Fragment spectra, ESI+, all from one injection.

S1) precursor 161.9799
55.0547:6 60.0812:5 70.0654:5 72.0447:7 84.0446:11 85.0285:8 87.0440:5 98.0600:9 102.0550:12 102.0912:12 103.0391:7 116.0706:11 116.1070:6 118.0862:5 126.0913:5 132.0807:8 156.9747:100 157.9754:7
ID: No formula scored well. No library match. Retention 21 s.

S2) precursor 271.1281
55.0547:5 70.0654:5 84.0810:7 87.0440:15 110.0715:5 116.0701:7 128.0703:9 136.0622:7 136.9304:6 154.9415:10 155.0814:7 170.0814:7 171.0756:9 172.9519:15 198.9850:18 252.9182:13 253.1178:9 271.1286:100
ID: Losses from the precursor: H2O to 253.1178. C12H19N2O5+; most likely C12H18N2O5 as [M+H]+. No structure assigned. Likely class: Carboxylic acids and derivatives. This scan alone may not settle the call. Confidence 0.74. Retention 21 s.

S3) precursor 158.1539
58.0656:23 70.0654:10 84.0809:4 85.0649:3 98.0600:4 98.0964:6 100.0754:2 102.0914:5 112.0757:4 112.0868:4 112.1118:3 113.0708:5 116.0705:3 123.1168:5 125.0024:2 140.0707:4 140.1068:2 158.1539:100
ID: Losses from the precursor: H2O + NH3 to 123.1168, C2H6O to 112.1118, C4H8 to 102.0914. [M+H]+ of C9H19NO; best candidate, uncertain: 2,2,6,6-Tetramethyl-4-piperidinol, CC1(C)CC(O)CC(C)(C)N1. Confidence 0.64. Retention 21 s.
Chance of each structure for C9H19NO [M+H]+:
- 2,2,6,6-Tetramethyl-4-piperidinol, CC1(C)CC(O)CC(C)(C)N1, p=64%
- other, p=36%

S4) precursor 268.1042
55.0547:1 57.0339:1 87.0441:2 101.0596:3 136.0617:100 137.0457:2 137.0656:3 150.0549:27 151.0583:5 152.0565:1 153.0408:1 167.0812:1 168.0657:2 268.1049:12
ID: Losses from the precursor: C5H8O4 to 136.0617. [M+H]+ of C10H13N5O4, probably Adenosine, Nc1ncnc2c1ncn2C1OC(CO)C(O)C1O. Likely class: Purine nucleosides. Confidence 0.76. Retention 22 s.
Chance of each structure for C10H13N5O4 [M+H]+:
- Adenosine, Nc1ncnc2c1ncn2C1OC(CO)C(O)C1O, p=76%
- other, p=24%

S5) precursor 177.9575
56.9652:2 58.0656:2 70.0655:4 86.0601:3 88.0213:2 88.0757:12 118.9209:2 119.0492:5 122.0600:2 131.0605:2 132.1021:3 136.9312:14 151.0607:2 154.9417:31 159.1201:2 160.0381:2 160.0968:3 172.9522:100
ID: Reads as inorganic or metal-containing ion. Confidence 0.80. Retention 24 s.

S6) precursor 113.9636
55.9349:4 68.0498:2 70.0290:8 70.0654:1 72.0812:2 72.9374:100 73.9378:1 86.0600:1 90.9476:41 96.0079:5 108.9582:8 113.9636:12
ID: Likely iron adduct ion: FeC2H4NO+. Confidence 0.97. Retention 24 s.

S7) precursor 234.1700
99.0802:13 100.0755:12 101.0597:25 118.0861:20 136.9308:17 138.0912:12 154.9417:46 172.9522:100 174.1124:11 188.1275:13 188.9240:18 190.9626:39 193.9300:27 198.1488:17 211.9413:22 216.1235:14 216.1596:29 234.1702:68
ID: Losses from the precursor: H2O to 216.1596, 2 H2O to 198.1488, C2H6O to 188.1275. C11H24NO4+; most likely C11H23NO4 as [M+H]+. No structure assigned. Much of the strong signal is not assigned to this ion. Retention 26 s.

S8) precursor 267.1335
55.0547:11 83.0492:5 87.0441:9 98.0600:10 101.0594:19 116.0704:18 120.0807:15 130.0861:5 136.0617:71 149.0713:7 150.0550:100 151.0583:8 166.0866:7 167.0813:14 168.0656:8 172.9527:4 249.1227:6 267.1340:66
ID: Ion formula probably C13H19N2O4+. Another ion of the same compound would help confirm this. Confidence 0.66. Retention 26 s.

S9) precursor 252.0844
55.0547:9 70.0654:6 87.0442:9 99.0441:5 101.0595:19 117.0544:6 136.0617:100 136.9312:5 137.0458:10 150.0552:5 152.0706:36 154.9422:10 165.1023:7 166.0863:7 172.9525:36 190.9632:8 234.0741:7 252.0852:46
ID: Ion formula probably C10H15NNaO5+. Another ion of the same compound would help confirm this. Retention 27 s.

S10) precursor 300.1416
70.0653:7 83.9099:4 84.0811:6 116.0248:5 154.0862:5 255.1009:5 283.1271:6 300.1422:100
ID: Ion formula probably C12H23NNaO6+. Another ion of the same compound would help confirm this. Confidence 0.90. Retention 28 s.

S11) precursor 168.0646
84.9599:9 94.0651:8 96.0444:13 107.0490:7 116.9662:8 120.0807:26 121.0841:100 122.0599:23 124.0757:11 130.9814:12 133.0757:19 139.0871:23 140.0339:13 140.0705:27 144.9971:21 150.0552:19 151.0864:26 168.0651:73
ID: Losses from the precursor: H2O to 150.0552, CO to 140.0705, C2H4 to 140.0339, CH2O2 to 122.0599. Ion formula probably C8H10NO3+. Retention 28 s.

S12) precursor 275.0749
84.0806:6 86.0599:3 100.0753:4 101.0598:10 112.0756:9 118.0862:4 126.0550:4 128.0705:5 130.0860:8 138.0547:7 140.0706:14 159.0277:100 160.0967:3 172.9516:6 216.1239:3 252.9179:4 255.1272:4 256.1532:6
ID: [M+Na]+ of C10H12N4O4; a weak lead is Deoxyinosine, O=c1[nH]cnc2c1ncn2C1CC(O)C(CO)O1 or something close to it. Likely class: Purine nucleosides. Confidence 0.62. Retention 29 s.
Chance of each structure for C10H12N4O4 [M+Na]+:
- Deoxyinosine, O=c1[nH]cnc2c1ncn2C1CC(O)C(CO)O1, p=48%
- other, p=52%

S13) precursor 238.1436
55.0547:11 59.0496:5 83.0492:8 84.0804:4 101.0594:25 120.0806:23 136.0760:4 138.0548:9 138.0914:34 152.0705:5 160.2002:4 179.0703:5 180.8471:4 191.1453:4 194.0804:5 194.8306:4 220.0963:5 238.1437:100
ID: Losses from the precursor: C3H9N to 179.0703. C13H20NO3+; most likely C13H19NO3 as [M+H]+. No structure assigned. Confidence 0.70. Retention 29 s.
Chance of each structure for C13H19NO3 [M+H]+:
- 7-Angelylretronecine, CC=C(C)C(=O)OC1CCN2CC=C(CO)C12, p=38%
- CC=C(C)C(=O)OCC1=CCN2CCC(O)C12, p=7%
- CC=C(C)C(=O)OCC1=CCN2CC(O)CC12, p=6%
- CC=C(C)C(=O)OC1CC2C(CO)=CCN2C1, p=5%
- other, p=44%

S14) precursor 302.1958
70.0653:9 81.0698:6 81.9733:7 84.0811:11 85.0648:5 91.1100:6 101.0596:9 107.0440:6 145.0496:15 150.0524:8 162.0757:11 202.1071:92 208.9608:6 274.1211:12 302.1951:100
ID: [M+H]+ of C15H27NO5; best candidate, uncertain: CC1(C)CC(O)CC(C)(C)N1CCOC(=O)CCC(=O)O. Confidence 0.70. Retention 29 s.
Chance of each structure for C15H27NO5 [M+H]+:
- CC1(C)CC(O)CC(C)(C)N1CCOC(=O)CCC(=O)O, p=70%
- other, p=30%

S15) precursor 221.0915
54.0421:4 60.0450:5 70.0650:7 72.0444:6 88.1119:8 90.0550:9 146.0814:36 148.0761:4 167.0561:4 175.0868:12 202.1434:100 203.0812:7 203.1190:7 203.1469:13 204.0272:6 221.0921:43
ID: Losses from the precursor: CH2O2 to 175.0868. Ion formula probably C11H13N2O3+. Retention 30 s.

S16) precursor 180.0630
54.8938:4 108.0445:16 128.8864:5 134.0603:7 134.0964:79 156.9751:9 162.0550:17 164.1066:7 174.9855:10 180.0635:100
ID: Composition C7H11NNaO3+; not identified further. Another ion of the same compound would help confirm this. Retention 31 s.

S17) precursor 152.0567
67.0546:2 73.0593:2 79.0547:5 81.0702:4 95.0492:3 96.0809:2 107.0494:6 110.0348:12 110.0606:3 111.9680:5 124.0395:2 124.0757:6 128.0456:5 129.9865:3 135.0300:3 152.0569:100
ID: Losses from the precursor: NH3 to 135.0300. Composition C5H6N5O+; not identified further. Retention 32 s.

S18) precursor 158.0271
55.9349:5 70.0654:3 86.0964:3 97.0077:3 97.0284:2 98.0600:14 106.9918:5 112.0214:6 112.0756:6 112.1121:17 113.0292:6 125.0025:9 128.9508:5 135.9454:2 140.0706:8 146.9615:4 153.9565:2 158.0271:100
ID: Losses from the precursor: CH2O2 to 112.0214. Ion formula probably C6H8NO2S+. This spectrum alone may not be enough to confirm it. Retention 33 s.

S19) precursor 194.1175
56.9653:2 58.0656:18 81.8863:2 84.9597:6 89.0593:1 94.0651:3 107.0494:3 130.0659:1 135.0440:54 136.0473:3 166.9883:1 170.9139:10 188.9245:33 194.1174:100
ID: Losses from the precursor: C3H9N to 135.0440. [M]+ of C11H16NO2; best candidate, uncertain: (4-carboxyphenyl)methyl-trimethylazanium, C[N+](C)(C)Cc1ccc(C(=O)O)cc1. Likely class: Benzene and substituted derivatives. Confidence 0.67. Retention 33 s.
Chance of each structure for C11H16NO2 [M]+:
- (4-carboxyphenyl)methyl-trimethylazanium, C[N+](C)(C)Cc1ccc(C(=O)O)cc1, p=67%
- (3-carboxyphenyl)methyl-trimethylazanium, C[N+](C)(C)Cc1cccc(C(=O)O)c1, p=3%
- other, p=30%

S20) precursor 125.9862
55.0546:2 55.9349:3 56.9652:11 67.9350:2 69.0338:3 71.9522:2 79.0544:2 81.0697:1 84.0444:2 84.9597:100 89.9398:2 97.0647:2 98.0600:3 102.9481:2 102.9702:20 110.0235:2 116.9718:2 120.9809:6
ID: Likely calcium adduct ion: CaC3H4NO2+. Confidence 0.65. Retention 34 s.

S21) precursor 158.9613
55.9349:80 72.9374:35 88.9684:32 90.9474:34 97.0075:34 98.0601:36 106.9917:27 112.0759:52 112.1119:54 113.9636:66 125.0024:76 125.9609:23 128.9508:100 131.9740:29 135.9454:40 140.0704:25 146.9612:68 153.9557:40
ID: Likely iron adduct ion: FeC3H5NO3+. Confidence 0.97. Retention 36 s.

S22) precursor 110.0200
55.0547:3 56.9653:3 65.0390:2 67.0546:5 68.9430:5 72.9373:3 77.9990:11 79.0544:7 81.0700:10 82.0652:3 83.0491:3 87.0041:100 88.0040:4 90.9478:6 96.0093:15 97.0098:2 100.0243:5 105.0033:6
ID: Likely magnesium adduct ion: MgC2H4N3O+. This scan alone may not settle the call. Confidence 0.89. Retention 37 s.

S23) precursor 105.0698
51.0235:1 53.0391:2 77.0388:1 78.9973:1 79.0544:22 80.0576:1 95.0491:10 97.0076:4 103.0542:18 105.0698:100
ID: Composition C8H9+; not identified further. Retention 37 s.

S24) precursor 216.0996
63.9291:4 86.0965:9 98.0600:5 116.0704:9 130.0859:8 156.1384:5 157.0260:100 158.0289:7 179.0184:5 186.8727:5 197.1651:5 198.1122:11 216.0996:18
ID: Losses from the precursor: C3H9N to 157.0260. C11H15NNaO2+; most likely C11H15NO2 as [M+Na]+. No structure assigned. This scan alone may not settle the call. Confidence 0.74. Retention 38 s.

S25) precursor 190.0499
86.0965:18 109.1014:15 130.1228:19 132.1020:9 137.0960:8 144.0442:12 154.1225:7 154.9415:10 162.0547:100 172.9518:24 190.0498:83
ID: Losses from the precursor: CO to 162.0547, CH2O2 to 144.0442. [M+H]+ of C10H7NO3; best candidate, uncertain: Kynurenic acid, O=C(O)c1cc(=O)c2ccccc2[nH]1. Likely class: Quinolines and derivatives. Confidence 0.60. Retention 39 s.
Chance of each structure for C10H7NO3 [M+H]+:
- Kynurenic acid, O=C(O)c1cc(=O)c2ccccc2[nH]1, p=60%
- 8-hydroxy-2-quinolinecarboxylic acid, O=C(O)c1ccc2cccc(O)c2n1, p=10%
- other, p=30%

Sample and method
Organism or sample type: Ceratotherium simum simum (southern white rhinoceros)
Acquired on: Q Exactive
Preparation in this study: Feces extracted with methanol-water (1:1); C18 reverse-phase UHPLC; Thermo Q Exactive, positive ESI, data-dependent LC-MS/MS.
Material: feces
Extract: methanol-water (1:1)
Method: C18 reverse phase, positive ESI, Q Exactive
Sex: female
Setting: zoo
Health: healthy
Latitude and longitude as deposited: 32.88 N, 117.23 W
Dataset: SD Zoo - Rhino fecal samples 2019
Accession: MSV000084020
